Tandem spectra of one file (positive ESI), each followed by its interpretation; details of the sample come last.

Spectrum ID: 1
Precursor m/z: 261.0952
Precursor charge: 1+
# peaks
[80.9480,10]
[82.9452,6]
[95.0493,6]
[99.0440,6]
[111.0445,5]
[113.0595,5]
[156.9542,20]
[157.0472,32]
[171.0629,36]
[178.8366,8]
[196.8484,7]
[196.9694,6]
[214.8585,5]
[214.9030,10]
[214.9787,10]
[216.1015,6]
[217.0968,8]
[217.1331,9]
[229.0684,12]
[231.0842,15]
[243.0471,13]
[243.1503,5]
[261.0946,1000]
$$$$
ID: Mass differences fit CH2O to 231.0842, CH4O to 229.0684. By mass alone: 113.0595 C6H9O2+, 111.0445 C6H7O2+, 99.0440 C5H7O2+, 95.0493 C6H7O+. Observed at 41 s.

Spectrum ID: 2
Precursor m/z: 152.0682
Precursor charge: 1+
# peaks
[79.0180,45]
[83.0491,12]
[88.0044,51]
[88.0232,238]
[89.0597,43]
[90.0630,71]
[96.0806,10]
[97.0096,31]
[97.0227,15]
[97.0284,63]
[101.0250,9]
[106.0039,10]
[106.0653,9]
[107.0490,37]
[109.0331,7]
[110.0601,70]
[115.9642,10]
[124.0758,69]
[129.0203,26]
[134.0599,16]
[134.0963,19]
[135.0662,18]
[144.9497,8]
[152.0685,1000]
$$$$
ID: Composition C6H11NNaO2+; not identified further. This ion alone may not settle the call. Observed at 67 s.

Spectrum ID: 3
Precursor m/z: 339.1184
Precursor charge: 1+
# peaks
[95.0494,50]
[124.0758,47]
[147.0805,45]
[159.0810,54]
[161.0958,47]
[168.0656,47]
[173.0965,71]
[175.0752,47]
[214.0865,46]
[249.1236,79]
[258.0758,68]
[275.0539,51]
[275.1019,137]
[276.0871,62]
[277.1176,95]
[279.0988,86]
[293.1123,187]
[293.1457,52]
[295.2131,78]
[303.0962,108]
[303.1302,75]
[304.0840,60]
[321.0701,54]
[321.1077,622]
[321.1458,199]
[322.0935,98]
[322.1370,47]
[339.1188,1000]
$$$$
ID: Ion C15H19N2O7+, likely [M+H]+ of C15H18N2O7; structure open. Confidence 0.84. Observed at 84 s.
Fragment ions: m/z 95.0494 C6H7O+; m/z 124.0758 C7H10NO+; m/z 147.0805 C10H11O+; m/z 159.0810 C11H11O+; m/z 161.0958 C11H13O+; m/z 168.0656 C8H10NO3+; m/z 173.0965 C12H13O+; m/z 175.0752 C11H11O2+; m/z 214.0865 C13H12NO2+; m/z 249.1236 C13H17N2O3+ (loss of C2H2O4); m/z 258.0758 C14H12NO4+ (loss of CH7NO3); m/z 275.1019 C14H15N2O4+ (loss of CH2O2 + H2O); m/z 276.0871 C14H14NO5+ (loss of CH5NO2); m/z 277.1176 C14H17N2O4+ (loss of CH2O3); m/z 293.1123 C14H17N2O5+ (loss of CH2O2); m/z 321.1077 C15H17N2O6+ (loss of H2O); m/z 339.1188 C15H19N2O7+ (precursor)

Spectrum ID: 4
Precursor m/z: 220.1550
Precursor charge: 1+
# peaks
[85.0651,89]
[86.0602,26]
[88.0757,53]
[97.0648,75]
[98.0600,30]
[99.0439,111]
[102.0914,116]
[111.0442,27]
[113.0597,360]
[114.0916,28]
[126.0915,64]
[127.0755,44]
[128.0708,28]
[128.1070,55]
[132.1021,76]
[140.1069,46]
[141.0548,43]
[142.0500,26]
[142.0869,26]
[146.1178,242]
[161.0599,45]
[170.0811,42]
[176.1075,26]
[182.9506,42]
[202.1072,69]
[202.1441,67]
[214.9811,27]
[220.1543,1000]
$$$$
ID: Ion C10H22NO4+, likely [M+H]+ of C10H21NO4; structure open. Confidence 0.86. Observed at 42 s.
Fragment ions: m/z 85.0651 C5H9O+; m/z 86.0602 C4H8NO+; m/z 88.0757 C4H10NO+; m/z 97.0648 C6H9O+; m/z 98.0600 C5H8NO+; m/z 99.0439 C5H7O2+; m/z 102.0914 C5H12NO+; m/z 111.0442 C6H7O2+; m/z 113.0597 C6H9O2+; m/z 114.0916 C6H12NO+; m/z 126.0915 C7H12NO+ (loss of C3H10O3); m/z 127.0755 C7H11O2+ (loss of C3H11NO2); m/z 128.1070 C7H14NO+ (loss of C3H8O3); m/z 132.1021 C6H14NO2+ (loss of C4H8O2); m/z 140.1069 C8H14NO+ (loss of C2H8O3); m/z 142.0869 C7H12NO2+ (loss of C3H10O2); m/z 146.1178 C7H16NO2+ (loss of C3H6O2); m/z 202.1441 C10H20NO3+ (loss of H2O); m/z 220.1543 C10H22NO4+ (precursor)

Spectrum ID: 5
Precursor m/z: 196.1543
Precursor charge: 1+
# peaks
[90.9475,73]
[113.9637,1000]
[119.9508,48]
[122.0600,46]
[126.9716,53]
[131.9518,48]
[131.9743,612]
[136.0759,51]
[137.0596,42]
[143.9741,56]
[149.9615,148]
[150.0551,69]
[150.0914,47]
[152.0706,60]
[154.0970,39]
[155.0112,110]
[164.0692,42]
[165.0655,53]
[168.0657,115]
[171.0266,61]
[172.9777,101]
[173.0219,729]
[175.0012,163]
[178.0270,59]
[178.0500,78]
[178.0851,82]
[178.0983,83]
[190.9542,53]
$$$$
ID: Reads as inorganic or metal-containing ion. A better scan would help confirm this. Confidence 0.78. Observed at 66 s.

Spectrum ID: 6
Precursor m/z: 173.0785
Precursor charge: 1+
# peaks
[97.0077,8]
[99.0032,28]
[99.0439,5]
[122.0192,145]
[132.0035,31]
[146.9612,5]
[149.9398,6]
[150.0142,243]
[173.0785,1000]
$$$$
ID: Best ion formula, uncertain: C6H14NaO4+. A better scan would help confirm this. Observed at 61 s.

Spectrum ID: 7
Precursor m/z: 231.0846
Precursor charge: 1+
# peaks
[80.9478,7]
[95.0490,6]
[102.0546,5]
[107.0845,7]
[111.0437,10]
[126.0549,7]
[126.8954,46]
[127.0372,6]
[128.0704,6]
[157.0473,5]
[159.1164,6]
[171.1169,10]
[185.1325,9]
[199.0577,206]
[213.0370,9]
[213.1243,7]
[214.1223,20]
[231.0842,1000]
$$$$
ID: Best ion formula, uncertain: C8H16NaO6+. Confidence 0.54. Observed at 41 s.
Fragment ions: m/z 111.0437 C6H7O2+; m/z 199.0577 C7H12NaO5+ (loss of CH4O); m/z 231.0842 C8H16NaO6+ (precursor)

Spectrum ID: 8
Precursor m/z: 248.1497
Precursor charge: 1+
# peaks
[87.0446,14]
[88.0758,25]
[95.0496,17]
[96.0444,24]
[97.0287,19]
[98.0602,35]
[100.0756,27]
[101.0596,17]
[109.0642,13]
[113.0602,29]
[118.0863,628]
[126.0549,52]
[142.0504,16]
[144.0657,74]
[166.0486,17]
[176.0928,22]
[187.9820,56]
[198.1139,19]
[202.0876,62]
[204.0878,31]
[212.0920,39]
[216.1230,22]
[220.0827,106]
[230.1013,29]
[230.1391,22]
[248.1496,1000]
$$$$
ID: Ranked ion formulas (unconfirmed): C11H22NO5+ (59% of fragment height). The first would be C11H21NO5 as [M+H]+. Under C11H22NO5+: fragment formulas: 144.0657 C6H10NO3+, 126.0549 C6H8NO2+, 118.0863 C5H12NO2+, 113.0602 C6H9O2+, 100.0756 C5H10NO+, 98.0602 C5H8NO+, 88.0758 C4H10NO+. Observed at 54 s.

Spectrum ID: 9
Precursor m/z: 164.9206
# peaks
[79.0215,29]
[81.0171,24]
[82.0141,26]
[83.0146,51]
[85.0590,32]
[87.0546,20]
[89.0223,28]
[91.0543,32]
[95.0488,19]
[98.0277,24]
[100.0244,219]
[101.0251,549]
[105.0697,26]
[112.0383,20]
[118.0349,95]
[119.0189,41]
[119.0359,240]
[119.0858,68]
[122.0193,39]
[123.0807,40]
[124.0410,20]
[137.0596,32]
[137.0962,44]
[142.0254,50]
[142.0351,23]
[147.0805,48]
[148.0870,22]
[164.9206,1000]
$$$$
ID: Unknown. Observed at 44 s.

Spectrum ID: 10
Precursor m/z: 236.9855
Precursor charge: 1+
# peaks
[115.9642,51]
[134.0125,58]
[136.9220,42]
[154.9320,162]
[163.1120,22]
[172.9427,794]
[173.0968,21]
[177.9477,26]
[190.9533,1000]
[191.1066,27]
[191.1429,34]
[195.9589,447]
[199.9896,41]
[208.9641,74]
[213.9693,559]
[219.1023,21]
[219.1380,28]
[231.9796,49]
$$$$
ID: Reads as inorganic or metal-containing ion. Confidence 0.80. Observed at 47 s.

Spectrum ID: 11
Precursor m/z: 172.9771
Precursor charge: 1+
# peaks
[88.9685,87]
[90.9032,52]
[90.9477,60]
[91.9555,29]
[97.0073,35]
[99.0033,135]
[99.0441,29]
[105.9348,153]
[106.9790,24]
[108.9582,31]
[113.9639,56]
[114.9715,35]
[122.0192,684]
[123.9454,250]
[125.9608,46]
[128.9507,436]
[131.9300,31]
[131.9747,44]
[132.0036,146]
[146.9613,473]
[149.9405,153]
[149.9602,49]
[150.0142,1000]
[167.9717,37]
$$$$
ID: Reads as inorganic or metal-containing ion. Confidence 0.80. Observed at 50 s.

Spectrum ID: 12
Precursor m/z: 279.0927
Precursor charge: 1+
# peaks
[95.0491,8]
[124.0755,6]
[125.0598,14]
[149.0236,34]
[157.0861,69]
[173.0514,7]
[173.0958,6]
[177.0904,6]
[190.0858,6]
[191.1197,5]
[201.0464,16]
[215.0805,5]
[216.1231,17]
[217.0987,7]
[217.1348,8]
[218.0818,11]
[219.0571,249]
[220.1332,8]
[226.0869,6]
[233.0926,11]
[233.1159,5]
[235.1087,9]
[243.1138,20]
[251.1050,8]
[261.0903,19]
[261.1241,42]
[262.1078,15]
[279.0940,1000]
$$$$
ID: Composition C18H16OP+; not identified further. Observed at 73 s.

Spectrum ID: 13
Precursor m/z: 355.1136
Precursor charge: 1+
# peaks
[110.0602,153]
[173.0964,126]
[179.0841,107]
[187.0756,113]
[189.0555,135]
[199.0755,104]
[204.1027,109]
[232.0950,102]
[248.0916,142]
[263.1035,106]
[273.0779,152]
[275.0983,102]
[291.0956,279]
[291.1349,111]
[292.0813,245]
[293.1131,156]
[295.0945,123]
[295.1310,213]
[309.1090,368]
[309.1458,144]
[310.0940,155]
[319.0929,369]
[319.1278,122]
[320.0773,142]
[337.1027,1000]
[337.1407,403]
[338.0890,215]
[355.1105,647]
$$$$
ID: Ion C15H19N2O8+, likely [M+H]+ of C15H18N2O8; structure open. Confidence 0.83. Observed at 71 s.
Fragment ions: m/z 110.0602 C6H8NO+; m/z 173.0964 C12H13O+; m/z 187.0756 C12H11O2+; m/z 189.0555 C11H9O3+; m/z 199.0755 C13H11O2+; m/z 204.1027 C12H14NO2+; m/z 248.0916 C13H14NO4+; m/z 263.1035 C13H15N2O4+ (loss of C2H4O4); m/z 291.0956 C11H17NO8+•; m/z 292.0813 C14H14NO6+ (loss of CH5NO2); m/z 293.1131 C14H17N2O5+ (loss of CH2O3); m/z 309.1090 C14H17N2O6+ (loss of CH2O2); m/z 319.0929 C15H15N2O6+ (loss of 2 H2O); m/z 320.0773 C15H14NO7+ (loss of H2O + NH3); m/z 337.1027 C15H17N2O7+ (loss of H2O); m/z 355.1105 C15H19N2O8+ (precursor)

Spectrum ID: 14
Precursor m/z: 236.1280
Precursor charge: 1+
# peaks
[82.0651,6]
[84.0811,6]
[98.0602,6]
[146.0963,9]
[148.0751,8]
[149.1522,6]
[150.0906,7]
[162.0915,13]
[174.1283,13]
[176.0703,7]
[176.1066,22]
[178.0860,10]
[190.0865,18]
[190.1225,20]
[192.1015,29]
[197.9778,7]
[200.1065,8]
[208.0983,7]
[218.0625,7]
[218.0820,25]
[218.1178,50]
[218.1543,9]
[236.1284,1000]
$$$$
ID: Ion C13H18NO3+, likely [M+H]+ of C13H17NO3; structure open. Confidence 0.71. Observed at 76 s.
Chance of each structure for C13H17NO3 [M+H]+: 16% Virosine B, O=C1C=C2CC3C(O)CC2(O1)C1CCCCN31; 4% O=C1C=C2CC(O)C3CC2(O1)C1CCCCN31; 3% O=C1C=C2C(O)CC3CC2(O1)C1CCCCN31; 77% something else
Fragment ions: m/z 82.0651 C5H8N+; m/z 84.0811 C5H10N+; m/z 98.0602 C5H8NO+; m/z 146.0963 C10H12N+ (loss of C3H6O3); m/z 148.0751 C9H10NO+ (loss of C4H8O2); m/z 150.0906 C9H12NO+ (loss of C4H6O2); m/z 162.0915 C10H12NO+ (loss of C3H6O2); m/z 174.1283 C12H16N+ (loss of CH2O3); m/z 176.0703 C10H10NO2+ (loss of C3H8O); m/z 176.1066 C11H14NO+ (loss of C2H4O2); m/z 178.0860 C10H12NO2+ (loss of C3H6O); m/z 190.0865 C11H12NO2+ (loss of C2H6O); m/z 190.1225 C12H16NO+ (loss of CH2O2); m/z 192.1015 C11H14NO2+ (loss of C2H4O); m/z 200.1065 C13H14NO+ (loss of 2 H2O); m/z 218.1178 C13H16NO2+ (loss of H2O); m/z 236.1284 C13H18NO3+ (precursor)

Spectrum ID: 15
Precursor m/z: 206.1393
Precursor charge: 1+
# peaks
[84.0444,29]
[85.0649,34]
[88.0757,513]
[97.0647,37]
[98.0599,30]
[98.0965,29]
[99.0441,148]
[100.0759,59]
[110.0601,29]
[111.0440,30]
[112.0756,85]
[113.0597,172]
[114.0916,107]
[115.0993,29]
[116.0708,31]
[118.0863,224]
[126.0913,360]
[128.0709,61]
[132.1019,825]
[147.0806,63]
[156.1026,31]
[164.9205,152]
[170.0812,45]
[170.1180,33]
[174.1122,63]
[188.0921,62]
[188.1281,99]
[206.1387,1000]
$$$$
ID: Ion C9H20NO4+, likely [M+H]+ of C9H19NO4; structure open. Confidence 0.76. Observed at 41 s.
Fragment ions: m/z 85.0649 C5H9O+; m/z 88.0757 C4H10NO+; m/z 97.0647 C6H9O+; m/z 99.0441 C5H7O2+; m/z 100.0759 C5H10NO+; m/z 112.0756 C6H10NO+ (loss of C3H10O3); m/z 113.0597 C6H9O2+ (loss of C3H11NO2); m/z 114.0916 C6H12NO+ (loss of C3H8O3); m/z 118.0863 C5H12NO2+ (loss of C4H8O2); m/z 126.0913 C7H12NO+ (loss of C2H8O3); m/z 128.0709 C6H10NO2+ (loss of C3H10O2); m/z 132.1019 C6H14NO2+ (loss of C3H6O2); m/z 170.1180 C9H16NO2+ (loss of 2 H2O); m/z 174.1122 C8H16NO3+ (loss of CH4O); m/z 188.1281 C9H18NO3+ (loss of H2O); m/z 206.1387 C9H20NO4+ (precursor)

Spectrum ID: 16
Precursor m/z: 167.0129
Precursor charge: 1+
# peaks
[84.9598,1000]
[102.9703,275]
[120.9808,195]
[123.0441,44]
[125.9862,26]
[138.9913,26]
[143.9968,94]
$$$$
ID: Reads as inorganic or metal-containing ion. Confidence 0.80. Observed at 65 s.

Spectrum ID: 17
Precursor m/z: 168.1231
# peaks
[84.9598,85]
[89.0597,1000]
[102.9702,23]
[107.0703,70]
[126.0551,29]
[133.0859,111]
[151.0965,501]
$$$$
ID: Likely Triethylene glycol, OCCOCCOCCO (C6H14O4, [M+NH4]+). Class: Organooxygen compounds. Confidence 0.81. Observed at 62 s.
Chance of each structure for C6H14O4 [M+NH4]+: 81% Triethylene glycol, OCCOCCOCCO; 19% something else
Fragment ions: m/z 89.0597 C4H9O2+ (*CCOCCO); m/z 107.0703 C4H11O3+ (*OCCOCCO); m/z 133.0859 C6H13O3+ (loss of H2O + NH3); m/z 151.0965 C6H15O4+ (loss of NH3)

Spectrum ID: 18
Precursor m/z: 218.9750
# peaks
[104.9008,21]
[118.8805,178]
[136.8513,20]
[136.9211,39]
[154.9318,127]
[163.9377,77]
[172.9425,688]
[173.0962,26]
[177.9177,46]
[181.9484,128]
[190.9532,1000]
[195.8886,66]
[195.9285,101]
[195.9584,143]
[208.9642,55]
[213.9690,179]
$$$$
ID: Reads as inorganic or metal-containing ion. Confidence 0.80. Observed at 44 s.

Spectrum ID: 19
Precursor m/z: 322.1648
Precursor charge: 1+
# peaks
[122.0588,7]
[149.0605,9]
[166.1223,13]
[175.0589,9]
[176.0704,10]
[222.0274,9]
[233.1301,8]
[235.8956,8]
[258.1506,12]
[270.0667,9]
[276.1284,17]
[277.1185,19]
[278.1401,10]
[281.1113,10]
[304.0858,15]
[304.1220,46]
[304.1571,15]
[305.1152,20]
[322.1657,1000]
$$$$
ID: Best ion formula, uncertain: C17H24NO5+. A better scan would help confirm this. Observed at 73 s.

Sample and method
Source given for the study: environmental samples
Mass spectrometer: Q Exactive
Study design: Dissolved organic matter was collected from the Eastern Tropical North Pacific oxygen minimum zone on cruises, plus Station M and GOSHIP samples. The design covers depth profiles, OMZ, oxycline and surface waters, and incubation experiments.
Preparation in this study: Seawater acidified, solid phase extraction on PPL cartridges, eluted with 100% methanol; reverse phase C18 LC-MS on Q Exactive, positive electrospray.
Extract: solid phase extraction (PPL), methanol
Material: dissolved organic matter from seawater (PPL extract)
Setting: AMZ
Method: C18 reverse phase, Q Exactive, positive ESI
Latitude and longitude as deposited: 18.50 N, 108.50 W
Project: Lab ETNP 2017 and 2018
Repository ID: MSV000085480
